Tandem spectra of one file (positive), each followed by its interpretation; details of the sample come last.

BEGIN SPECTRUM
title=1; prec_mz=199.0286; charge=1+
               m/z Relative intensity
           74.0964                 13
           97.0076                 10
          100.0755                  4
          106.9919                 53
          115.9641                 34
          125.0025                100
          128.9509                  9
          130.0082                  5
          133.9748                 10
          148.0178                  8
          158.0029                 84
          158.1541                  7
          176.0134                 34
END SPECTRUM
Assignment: Unassigned. RT = 324 s

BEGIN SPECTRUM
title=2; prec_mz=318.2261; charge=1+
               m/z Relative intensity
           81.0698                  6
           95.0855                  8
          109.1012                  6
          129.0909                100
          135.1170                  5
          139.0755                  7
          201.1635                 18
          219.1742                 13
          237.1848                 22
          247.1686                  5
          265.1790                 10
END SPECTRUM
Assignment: Tentative composition C16H32NO5+. (p = 0.82). RT = 309 s

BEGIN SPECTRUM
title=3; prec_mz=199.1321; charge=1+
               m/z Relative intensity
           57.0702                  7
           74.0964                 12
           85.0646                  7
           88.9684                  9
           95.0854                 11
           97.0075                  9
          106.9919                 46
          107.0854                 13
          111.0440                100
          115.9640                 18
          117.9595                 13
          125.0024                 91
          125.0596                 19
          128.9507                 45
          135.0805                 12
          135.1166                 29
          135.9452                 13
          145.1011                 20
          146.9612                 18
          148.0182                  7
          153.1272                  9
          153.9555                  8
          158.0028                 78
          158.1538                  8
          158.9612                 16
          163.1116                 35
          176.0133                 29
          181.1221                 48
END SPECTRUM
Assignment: Fragments: 181.1221 C11H17O2+, 111.0440 C6H7O2+. Ion C11H19O3+, likely [M+H]+ of C11H18O3; structure open. RT = 327 s

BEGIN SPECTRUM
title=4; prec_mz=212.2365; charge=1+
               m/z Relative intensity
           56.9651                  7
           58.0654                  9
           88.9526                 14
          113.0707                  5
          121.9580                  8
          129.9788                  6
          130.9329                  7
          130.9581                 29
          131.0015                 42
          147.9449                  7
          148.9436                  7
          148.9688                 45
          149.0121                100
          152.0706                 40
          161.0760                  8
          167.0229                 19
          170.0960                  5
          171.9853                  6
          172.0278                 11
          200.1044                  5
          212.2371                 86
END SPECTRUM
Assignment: Low-mass fragments fit 58.0654 C3H8N+. RT = 321 s

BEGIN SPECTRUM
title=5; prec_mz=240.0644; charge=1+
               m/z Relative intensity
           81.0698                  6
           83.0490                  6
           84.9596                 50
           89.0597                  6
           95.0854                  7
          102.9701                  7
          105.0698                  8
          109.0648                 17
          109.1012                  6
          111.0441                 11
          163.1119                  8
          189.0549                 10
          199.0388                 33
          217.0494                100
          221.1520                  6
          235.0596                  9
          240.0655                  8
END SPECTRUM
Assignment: Probably not a sample metabolite as such: calcium adduct ion, CaC8H14N3O3+. (p = 0.84). RT = 331 s

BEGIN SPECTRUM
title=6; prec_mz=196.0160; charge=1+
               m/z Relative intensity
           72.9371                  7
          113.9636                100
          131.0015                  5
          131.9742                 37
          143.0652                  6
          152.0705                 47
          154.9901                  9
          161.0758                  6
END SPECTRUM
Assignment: Probably not a sample metabolite as such: iron adduct ion, FeC6H10N3O+. (p = 0.86). RT = 326 s

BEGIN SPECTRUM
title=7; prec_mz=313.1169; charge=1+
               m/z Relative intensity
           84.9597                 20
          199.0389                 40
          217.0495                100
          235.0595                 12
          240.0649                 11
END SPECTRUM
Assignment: Tentative formulas, best first: C17H17N2O4+ (score 0.63, explains 61%). The first would be C17H16N2O4 as [M+H]+. RT = 329 s

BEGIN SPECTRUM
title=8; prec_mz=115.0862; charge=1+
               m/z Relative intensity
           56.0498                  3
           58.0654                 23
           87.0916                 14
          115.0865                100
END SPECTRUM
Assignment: Fragment formulas: 87.0916 C4H11N2+, 58.0654 C3H8N+, 56.0498 C3H6N+. [M+H]+ of C5H10N2O; best candidate, uncertain: 1,3-Dimethyl-2-imidazolidinone, CN1CCN(C)C1=O. (p = 0.68). RT = 304 s.
Structure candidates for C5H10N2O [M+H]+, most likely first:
  1,3-Dimethyl-2-imidazolidinone, CN1CCN(C)C1=O: 0.68
  1-methylpiperazin-2-one, CN1CCNCC1=O: 0.07
  none of these: 0.25

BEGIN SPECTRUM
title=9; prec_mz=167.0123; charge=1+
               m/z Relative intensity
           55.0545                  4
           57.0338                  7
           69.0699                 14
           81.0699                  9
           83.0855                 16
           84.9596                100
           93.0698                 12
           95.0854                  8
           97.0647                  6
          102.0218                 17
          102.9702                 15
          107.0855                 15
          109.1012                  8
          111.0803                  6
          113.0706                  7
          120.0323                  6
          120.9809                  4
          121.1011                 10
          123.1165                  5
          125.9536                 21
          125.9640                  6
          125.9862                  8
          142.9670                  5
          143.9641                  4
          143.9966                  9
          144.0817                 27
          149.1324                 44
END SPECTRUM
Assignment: Probably not a sample metabolite as such: calcium adduct ion, CaC5H7N2O2+. (p = 0.60). RT = 304 s

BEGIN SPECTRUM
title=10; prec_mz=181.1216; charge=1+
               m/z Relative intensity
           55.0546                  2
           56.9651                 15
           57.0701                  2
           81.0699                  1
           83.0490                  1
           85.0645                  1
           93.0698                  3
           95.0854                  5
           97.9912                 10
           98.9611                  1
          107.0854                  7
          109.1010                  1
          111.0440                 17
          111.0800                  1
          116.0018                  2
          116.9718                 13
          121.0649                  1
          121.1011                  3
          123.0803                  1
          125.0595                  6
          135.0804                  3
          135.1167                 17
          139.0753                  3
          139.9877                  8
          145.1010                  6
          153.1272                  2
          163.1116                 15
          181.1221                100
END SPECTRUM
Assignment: Ion C11H17O2+, likely [M+H]+ of C11H16O2; structure open. (p = 0.82). RT = 327 s

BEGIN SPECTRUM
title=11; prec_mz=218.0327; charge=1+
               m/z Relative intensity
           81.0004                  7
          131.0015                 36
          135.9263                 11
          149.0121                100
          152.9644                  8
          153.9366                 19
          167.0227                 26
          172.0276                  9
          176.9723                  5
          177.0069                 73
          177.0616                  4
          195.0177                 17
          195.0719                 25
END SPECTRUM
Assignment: Reads as metal adduct ion. This scan alone may not settle the call. (p = 0.82). RT = 313 s

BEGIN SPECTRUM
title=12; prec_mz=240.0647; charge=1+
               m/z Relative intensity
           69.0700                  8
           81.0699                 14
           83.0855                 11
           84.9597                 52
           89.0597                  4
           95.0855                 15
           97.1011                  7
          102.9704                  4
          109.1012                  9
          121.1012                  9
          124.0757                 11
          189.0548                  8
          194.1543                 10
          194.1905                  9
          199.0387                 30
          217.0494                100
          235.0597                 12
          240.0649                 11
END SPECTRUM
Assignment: Probably not a sample metabolite as such: calcium adduct ion, CaC8H14N3O3+. (p = 0.84). RT = 311 s

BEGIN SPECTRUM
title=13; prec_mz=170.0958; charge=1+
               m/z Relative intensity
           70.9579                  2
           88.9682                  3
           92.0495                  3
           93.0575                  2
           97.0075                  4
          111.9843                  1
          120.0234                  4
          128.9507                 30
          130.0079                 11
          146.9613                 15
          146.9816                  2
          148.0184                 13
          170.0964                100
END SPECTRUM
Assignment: Tentative composition C12H12N+. RT = 325 s

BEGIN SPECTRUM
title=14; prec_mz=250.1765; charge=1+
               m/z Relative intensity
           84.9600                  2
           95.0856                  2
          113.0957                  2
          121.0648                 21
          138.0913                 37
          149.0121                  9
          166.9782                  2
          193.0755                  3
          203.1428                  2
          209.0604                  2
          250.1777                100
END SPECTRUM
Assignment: Reads as inorganic or metal-containing ion. This scan alone may not settle the call. (p = 0.78). RT = 321 s

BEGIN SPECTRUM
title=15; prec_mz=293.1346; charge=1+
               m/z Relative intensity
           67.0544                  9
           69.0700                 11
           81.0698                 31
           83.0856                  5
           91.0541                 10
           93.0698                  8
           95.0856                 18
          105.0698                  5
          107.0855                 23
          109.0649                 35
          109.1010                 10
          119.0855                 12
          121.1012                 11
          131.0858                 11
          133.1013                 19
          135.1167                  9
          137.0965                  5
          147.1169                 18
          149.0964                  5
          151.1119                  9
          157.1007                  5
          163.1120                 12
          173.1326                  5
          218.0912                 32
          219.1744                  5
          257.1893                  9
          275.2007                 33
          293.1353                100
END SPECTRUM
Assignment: Tentative composition C14H22NaO5+. (p = 0.56). RT = 304 s

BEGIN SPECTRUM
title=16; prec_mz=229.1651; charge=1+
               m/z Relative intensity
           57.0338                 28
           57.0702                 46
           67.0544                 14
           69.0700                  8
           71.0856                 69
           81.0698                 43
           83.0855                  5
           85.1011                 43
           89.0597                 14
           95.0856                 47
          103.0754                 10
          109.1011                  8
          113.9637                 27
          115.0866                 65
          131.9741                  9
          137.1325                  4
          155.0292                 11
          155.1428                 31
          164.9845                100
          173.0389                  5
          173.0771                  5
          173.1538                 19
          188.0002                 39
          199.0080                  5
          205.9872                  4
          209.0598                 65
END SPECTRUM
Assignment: Ion formula C10H21N4O2+; adduct and structure open. This scan alone may not settle the call. (p = 0.97). RT = 316 s

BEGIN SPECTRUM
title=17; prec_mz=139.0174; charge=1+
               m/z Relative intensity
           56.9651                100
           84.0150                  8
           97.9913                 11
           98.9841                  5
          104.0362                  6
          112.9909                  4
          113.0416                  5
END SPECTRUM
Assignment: Probably not a sample metabolite as such: calcium adduct ion, CaC4H7N2O+. (p = 0.92). RT = 311 s

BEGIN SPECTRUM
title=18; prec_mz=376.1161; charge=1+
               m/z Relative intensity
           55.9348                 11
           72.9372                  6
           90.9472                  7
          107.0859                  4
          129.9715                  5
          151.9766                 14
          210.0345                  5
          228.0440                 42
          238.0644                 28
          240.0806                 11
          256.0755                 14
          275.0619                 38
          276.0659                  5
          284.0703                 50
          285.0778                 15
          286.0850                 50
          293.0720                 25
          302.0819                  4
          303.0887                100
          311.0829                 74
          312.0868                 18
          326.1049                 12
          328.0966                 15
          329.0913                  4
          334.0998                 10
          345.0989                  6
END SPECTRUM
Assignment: Probably not a sample metabolite as such: iron adduct ion, FeC12H31NO6Cl+. (p = 0.63). RT = 308 s

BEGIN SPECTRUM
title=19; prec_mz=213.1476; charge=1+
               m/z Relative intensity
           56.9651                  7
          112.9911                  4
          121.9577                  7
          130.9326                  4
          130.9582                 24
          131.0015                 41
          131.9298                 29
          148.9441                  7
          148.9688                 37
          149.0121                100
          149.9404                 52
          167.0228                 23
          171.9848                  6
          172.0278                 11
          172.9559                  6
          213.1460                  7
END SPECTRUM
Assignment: Ion formula C12H21O3+; adduct and structure open. This scan alone may not settle the call. Much of the strong signal is not assigned to this ion. RT = 303 s

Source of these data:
Source: Gorilla gorilla
Acquired on: Q Exactive
Preparation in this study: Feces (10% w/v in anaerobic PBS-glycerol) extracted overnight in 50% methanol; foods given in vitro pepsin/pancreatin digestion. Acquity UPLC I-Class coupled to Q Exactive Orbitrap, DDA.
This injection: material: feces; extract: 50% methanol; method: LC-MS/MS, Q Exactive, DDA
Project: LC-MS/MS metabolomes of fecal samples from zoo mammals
